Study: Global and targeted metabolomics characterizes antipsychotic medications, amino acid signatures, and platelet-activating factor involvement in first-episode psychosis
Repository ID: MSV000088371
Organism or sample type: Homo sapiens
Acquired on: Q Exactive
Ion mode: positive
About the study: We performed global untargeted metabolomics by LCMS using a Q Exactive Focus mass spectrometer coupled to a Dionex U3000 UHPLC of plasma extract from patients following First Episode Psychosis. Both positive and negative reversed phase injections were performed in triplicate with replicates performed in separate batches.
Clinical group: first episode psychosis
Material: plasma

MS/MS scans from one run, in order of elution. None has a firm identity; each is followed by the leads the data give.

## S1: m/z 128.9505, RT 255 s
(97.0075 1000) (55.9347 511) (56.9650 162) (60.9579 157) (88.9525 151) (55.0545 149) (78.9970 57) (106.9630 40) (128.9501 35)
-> Reads as iron adduct ion (FeC2H3NO2+). Estimated probability 0.97.

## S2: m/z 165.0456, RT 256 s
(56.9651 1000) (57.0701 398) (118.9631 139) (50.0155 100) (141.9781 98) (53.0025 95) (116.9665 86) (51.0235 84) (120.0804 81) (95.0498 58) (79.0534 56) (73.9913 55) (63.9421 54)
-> Small ions: 51.0235 C4H3+. No formula scored well. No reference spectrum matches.

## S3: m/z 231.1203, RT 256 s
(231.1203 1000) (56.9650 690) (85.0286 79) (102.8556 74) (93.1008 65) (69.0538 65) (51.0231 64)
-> Small ions: 51.0231 C4H3+. No formula scored well. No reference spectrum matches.

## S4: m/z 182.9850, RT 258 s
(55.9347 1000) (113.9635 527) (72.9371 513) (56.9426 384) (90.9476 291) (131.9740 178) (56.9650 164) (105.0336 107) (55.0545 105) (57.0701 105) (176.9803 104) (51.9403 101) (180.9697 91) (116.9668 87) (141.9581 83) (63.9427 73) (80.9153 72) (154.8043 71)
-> Likely inorganic or metal-containing ion. Estimated probability 0.80.

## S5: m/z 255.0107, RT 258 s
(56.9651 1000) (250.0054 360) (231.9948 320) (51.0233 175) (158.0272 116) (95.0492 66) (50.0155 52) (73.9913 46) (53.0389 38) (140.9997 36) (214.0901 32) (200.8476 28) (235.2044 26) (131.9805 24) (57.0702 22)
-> Small ions: 51.0233 C4H3+. No formula scored well. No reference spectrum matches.

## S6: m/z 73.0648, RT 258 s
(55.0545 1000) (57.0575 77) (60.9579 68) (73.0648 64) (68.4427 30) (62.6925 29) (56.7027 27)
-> C4H9O+; most likely C4H8O as [M+H]+. No structure assigned. Estimated probability 0.95.
Assigned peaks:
55.0545 = C4H7+ (H2O lost)
73.0648 = C4H9O+ (precursor)
Candidates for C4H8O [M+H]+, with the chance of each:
Tetrahydrofuran, C1CCOC1: 0.34
Butanone, CCC(C)=O: 0.08
2-methylpropanal, CC(C)C=O: 0.06
Cyclobutanol, OC1CCC1: 0.03
other: 0.49

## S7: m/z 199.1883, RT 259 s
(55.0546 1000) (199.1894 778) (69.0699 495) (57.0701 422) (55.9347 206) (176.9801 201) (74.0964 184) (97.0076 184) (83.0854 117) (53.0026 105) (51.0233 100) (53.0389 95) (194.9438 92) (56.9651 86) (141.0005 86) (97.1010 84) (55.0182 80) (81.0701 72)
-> Small ions: 74.0964 C4H12N+. No formula scored well. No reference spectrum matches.

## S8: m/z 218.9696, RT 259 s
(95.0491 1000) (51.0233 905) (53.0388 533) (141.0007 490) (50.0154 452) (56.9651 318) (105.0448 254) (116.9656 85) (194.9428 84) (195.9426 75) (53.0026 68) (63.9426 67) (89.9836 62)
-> Small ions: 51.0233 C4H3+. Ranked ion formulas (unconfirmed): C8H8ClOS2+ (54% of fragment height); C7H8O2PS2+ (64% of fragment height). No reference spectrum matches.
